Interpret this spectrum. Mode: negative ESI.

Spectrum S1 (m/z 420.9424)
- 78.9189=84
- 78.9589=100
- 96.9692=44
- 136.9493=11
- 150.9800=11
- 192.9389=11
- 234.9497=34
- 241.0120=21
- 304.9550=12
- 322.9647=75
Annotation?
Likely inorganic or metal-containing ion. Estimated probability 0.65.
